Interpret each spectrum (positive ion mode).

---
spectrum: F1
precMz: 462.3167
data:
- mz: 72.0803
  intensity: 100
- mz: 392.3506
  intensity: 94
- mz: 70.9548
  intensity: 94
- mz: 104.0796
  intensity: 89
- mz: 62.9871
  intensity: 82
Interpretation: The ion is C22H44N3O7+. Another ion of the same compound would help confirm this. Some main peaks are unassigned, so the spectrum may be mixed.

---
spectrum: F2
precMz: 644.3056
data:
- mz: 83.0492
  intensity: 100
  ann: "C5H7O+"
- mz: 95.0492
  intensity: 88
  ann: "C6H7O+"
- mz: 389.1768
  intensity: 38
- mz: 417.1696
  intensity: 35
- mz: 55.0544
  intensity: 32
  ann: "C4H7+"
- mz: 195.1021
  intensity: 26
  ann: "C11H15O3+"
- mz: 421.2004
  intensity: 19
  ann: "C26H29O5+"
- mz: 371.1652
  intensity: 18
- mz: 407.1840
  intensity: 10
  ann: "C25H27O5+"
- mz: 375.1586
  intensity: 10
  ann: "C24H23O4+"
Interpretation: Tentatively CC=C(C)C(=O)OC1C2(O)CC3=C4CC(=O)OC(c5ccoc5)C4(C)CCC3C(C)(C2=O)C(C(OC(C)=O)C(=O)OC)C1(C)C or a related isomer (C34H42O11, [M+NH4]+).
Chance of each structure for C34H42O11 [M+NH4]+: 0.09 CC=C(C)C(=O)OC1C2(O)CC3=C4CC(=O)OC(c5ccoc5)C4(C)CCC3C(C)(C2=O)C(C(OC(C)=O)C(=O)OC)C1(C)C | 0.04 CC=C(C)C(=O)OC1C2(OC(C)=O)CC3(O)C4=CC(=O)OC(c5ccoc5)C4(C)CCC3C(C)(C2=O)C(CC(=O)OC)C1(C)C | 0.87 other

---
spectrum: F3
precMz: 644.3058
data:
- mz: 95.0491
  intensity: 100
  ann: "C6H7O+"
- mz: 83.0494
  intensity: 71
  ann: "C5H7O+"
- mz: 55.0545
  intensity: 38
  ann: "C4H7+"
- mz: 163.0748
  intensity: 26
  ann: "C10H11O2+"
- mz: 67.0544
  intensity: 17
  ann: "C5H7+"
- mz: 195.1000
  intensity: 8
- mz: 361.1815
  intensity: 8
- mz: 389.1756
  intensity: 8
  ann: "C25H25O4+"
- mz: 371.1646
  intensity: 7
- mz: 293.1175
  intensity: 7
  ann: "C19H17O3+"
Interpretation: [M+NH4]+ of C34H42O11; probably CC=C(C)C(=O)OC1C2(O)CC3=C4CC(=O)OC(c5ccoc5)C4(C)CCC3C(C)(C2=O)C(C(OC(C)=O)C(=O)OC)C1(C)C or a near isomer. Class: Prenol lipids.
Chance of each structure for C34H42O11 [M+NH4]+: 0.29 CC=C(C)C(=O)OC1C2(O)CC3=C4CC(=O)OC(c5ccoc5)C4(C)CCC3C(C)(C2=O)C(C(OC(C)=O)C(=O)OC)C1(C)C | 0.06 CC=C(C)C(=O)OC1C2(OC(C)=O)CC3(O)C4=CC(=O)OC(c5ccoc5)C4(C)CCC3C(C)(C2=O)C(CC(=O)OC)C1(C)C | 0.65 other

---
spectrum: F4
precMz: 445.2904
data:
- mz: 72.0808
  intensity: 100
  ann: "C4H10N+"
- mz: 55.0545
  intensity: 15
  ann: "C4H7+"
- mz: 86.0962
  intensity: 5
  ann: "C5H12N+"
- mz: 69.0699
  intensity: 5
  ann: "C5H9+"
- mz: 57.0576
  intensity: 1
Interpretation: Likely formula C22H40N2O7 ([M+H]+, ion C22H41N2O7+). Class: Peptidomimetics. A better scan would help confirm this.
Chance of each structure for C22H40N2O7 [M+H]+: 0.44 CC(C)CC(O)C(=O)NC(C(=O)OC(C(=O)NC(CC(C)C)C(=O)O)C(C)C)C(C)C | 0.56 other

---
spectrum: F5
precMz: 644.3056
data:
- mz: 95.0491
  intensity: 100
  ann: "C6H7O+"
- mz: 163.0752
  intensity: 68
  ann: "C10H11O2+"
- mz: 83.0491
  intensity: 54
  ann: "C5H7O+"
- mz: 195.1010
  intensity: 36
  ann: "C11H15O3+"
- mz: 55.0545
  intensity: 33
  ann: "C4H7+"
- mz: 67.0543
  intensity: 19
  ann: "C5H7+"
- mz: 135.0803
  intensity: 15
  ann: "C9H11O+"
- mz: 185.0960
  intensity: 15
  ann: "C13H13O+"
- mz: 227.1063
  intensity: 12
  ann: "C15H15O2+"
- mz: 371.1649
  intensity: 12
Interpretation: [M+NH4]+ of C34H42O11; probably CC=C(C)C(=O)OC1C2(O)CC3=C4CC(=O)OC(c5ccoc5)C4(C)CCC3C(C)(C2=O)C(C(OC(C)=O)C(=O)OC)C1(C)C or a near isomer.
Chance of each structure for C34H42O11 [M+NH4]+: 0.35 CC=C(C)C(=O)OC1C2(O)CC3=C4CC(=O)OC(c5ccoc5)C4(C)CCC3C(C)(C2=O)C(C(OC(C)=O)C(=O)OC)C1(C)C | 0.08 CC=C(C)C(=O)OC1C2(OC(C)=O)CC3(O)C4=CC(=O)OC(c5ccoc5)C4(C)CCC3C(C)(C2=O)C(CC(=O)OC)C1(C)C | 0.57 other

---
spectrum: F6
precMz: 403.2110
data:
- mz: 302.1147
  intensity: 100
  ann: "C17H18O5+•"
- mz: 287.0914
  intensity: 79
  ann: "C16H15O5+ loss of C7H16O"
- mz: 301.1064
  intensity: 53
  ann: "C17H17O5+ loss of C6H14O"
- mz: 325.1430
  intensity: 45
  ann: "C20H21O4+ loss of C3H10O2"
- mz: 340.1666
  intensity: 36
  ann: "C21H24O4+•"
- mz: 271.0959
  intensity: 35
  ann: "C16H15O4+ loss of C7H16O2"
- mz: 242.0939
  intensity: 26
  ann: "C15H14O3+•"
- mz: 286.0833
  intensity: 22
  ann: "C16H14O5+•"
- mz: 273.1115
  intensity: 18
  ann: "C16H17O4+ loss of C7H14O2"
- mz: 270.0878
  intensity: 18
  ann: "C16H14O4+•"
Interpretation: [M+H]+ of C23H30O6; probably Schisanhenol, COc1cc2c(c(O)c1OC)-c1c(cc(OC)c(OC)c1OC)CC(C)C(C)C2 or a near isomer.
Chance of each structure for C23H30O6 [M+H]+: 0.35 Schisanhenol, COc1cc2c(c(O)c1OC)-c1c(cc(OC)c(OC)c1OC)CC(C)C(C)C2 | 0.22 Gomisin K2, (+)-, COc1cc2c(c(OC)c1OC)-c1c(cc(O)c(OC)c1OC)CC(C)C(C)C2 | 0.43 other

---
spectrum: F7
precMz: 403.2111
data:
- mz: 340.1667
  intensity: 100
  ann: "C21H24O4+•"
- mz: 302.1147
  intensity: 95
  ann: "C17H18O5+•"
- mz: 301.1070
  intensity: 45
  ann: "C17H17O5+ loss of C6H14O"
- mz: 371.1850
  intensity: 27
  ann: "C22H27O5+ loss of CH4O"
- mz: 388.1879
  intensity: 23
  ann: "C22H28O6+•"
- mz: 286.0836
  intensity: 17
  ann: "C16H14O5+•"
- mz: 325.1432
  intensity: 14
  ann: "C20H21O4+ loss of C3H10O2"
- mz: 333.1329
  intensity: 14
  ann: "C18H21O6+ loss of C5H10"
- mz: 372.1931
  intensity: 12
  ann: "C22H28O5+•"
- mz: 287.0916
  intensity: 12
  ann: "C16H15O5+ loss of C7H16O"
Interpretation: [M+H]+ of C23H30O6, probably Schisanhenol, COc1cc2c(c(O)c1OC)-c1c(cc(OC)c(OC)c1OC)CC(C)C(C)C2. Class: Tannins.
Chance of each structure for C23H30O6 [M+H]+: 0.71 Schisanhenol, COc1cc2c(c(O)c1OC)-c1c(cc(OC)c(OC)c1OC)CC(C)C(C)C2 | 0.13 Gomisin K2, (+)-, COc1cc2c(c(OC)c1OC)-c1c(cc(O)c(OC)c1OC)CC(C)C(C)C2 | 0.16 other

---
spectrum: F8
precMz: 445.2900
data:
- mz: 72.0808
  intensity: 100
  ann: "C4H10N+"
- mz: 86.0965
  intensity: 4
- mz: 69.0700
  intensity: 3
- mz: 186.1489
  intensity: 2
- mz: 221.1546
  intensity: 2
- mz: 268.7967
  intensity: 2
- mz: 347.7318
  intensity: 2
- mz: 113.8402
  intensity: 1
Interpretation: Likely formula C22H40N2O7 ([M+H]+, ion C22H41N2O7+). Class: Peptidomimetics. A better scan would help confirm this.
Chance of each structure for C22H40N2O7 [M+H]+: 0.44 CC(C)CC(O)C(=O)NC(C(=O)OC(C(=O)NC(CC(C)C)C(=O)O)C(C)C)C(C)C | 0.56 other
